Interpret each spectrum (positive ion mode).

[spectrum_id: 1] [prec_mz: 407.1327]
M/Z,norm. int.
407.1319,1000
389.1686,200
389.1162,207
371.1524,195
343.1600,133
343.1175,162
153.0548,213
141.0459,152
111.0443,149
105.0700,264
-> Likely calcium adduct ion: CaC18H27N2O4S+. Eluted at 4.6 min.

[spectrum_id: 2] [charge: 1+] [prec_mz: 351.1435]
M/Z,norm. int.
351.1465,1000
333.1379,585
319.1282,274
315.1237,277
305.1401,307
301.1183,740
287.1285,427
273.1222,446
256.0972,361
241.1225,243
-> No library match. No formula scored well. Mass differences fit 2 H2O to 315.1237, CH2O2 + H2O to 287.1285. Eluted at 4.7 min.

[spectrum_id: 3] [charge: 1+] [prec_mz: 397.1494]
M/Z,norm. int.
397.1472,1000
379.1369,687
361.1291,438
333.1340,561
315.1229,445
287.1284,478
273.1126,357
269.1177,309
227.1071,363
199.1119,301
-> Ion C19H25O9+, likely [M+H]+ of C19H24O9; structure open. Eluted at 4.7 min.
Fragment ions: 199.1119 = C14H15O+ | 227.1071 = C15H15O2+ | 269.1177 = C17H17O3+ | 273.1126 = C16H17O4+ | 287.1284 = C17H19O4+ | 315.1229 = C18H19O5+ (CH6O4 lost) | 333.1340 = C18H21O6+ (CH2O2 + H2O lost) | 361.1291 = C19H21O7+ (2 H2O lost) | 397.1472 = C19H25O9+ (precursor)

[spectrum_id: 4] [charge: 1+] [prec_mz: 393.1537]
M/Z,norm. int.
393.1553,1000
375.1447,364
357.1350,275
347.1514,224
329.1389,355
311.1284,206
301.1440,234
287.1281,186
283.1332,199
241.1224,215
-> Ion C20H25O8+, likely [M+H]+ of C20H24O8; structure open. Eluted at 4.7 min.
Fragment ions: 241.1224 = C16H17O2+ | 283.1332 = C18H19O3+ | 287.1281 = C17H19O4+ | 301.1440 = C18H21O4+ (C2H4O4 lost) | 311.1284 = C19H19O4+ (CH6O4 lost) | 329.1389 = C19H21O5+ (CH2O2 + H2O lost) | 375.1447 = C20H23O7+ (H2O lost) | 393.1553 = C20H25O8+ (precursor)

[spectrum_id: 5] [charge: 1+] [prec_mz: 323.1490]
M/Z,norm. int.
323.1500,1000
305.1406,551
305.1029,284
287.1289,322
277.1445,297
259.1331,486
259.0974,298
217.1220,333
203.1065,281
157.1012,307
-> Ion C17H23O6+, likely [M+H]+ of C17H22O6; structure open. Eluted at 4.7 min.
Fragment ions: 157.1012 = C12H13+ | 203.1065 = C13H15O2+ | 217.1220 = C14H17O2+ | 259.0974 = C15H15O4+ (C2H8O2 lost) | 259.1331 = C16H19O3+ (CH2O2 + H2O lost) | 277.1445 = C16H21O4+ (CH2O2 lost) | 287.1289 = C17H19O4+ (2 H2O lost) | 323.1500 = C17H23O6+ (precursor)

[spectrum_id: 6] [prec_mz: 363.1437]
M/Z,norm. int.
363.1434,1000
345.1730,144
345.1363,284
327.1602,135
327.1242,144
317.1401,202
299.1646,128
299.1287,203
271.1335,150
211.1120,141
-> Ion C19H23O7+, likely [M+H]+ of C19H22O7; structure open. Eluted at 4.7 min.
Fragment ions: 211.1120 = C15H15O+ | 271.1335 = C17H19O3+ (C2H4O4 lost) | 299.1287 = C18H19O4+ (CH2O2 + H2O lost) | 363.1434 = C19H23O7+ (precursor)

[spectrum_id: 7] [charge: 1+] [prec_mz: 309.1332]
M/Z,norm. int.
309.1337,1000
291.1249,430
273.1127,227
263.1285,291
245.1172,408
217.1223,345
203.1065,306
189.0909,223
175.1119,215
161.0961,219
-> Ion C16H21O6+, likely [M+H]+ of C16H20O6; structure open. Eluted at 4.8 min.
Fragment ions: 161.0961 = C11H13O+ | 175.1119 = C12H15O+ | 189.0909 = C12H13O2+ | 203.1065 = C13H15O2+ | 217.1223 = C14H17O2+ (C2H4O4 lost) | 245.1172 = C15H17O3+ (CH2O2 + H2O lost) | 263.1285 = C15H19O4+ (CH2O2 lost) | 273.1127 = C16H17O4+ (2 H2O lost) | 309.1337 = C16H21O6+ (precursor)

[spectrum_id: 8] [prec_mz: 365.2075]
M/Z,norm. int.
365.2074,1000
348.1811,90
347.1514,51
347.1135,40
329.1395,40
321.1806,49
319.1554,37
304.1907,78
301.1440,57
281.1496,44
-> Composition C19H29N2O5+; not identified further. A better scan would help confirm this. Eluted at 4.8 min.
Fragment ions: 281.1496 = C14H21N2O4+ (C5H8O lost) | 301.1440 = C18H21O4+ (CH8N2O lost) | 304.1907 = C18H26NO3+ (CH3NO2 lost) | 321.1806 = C17H25N2O4+ (C2H4O lost) | 348.1811 = C19H26NO5+ (NH3 lost) | 365.2074 = C19H29N2O5+ (precursor)

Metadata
Source given for the study: environmental samples
Instrument: Q Exactive
Extract: solid phase extraction (PPL), methanol
Material: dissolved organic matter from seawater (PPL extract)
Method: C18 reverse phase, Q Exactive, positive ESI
Data set: Lab ETNP 2017 and 2018
Accession: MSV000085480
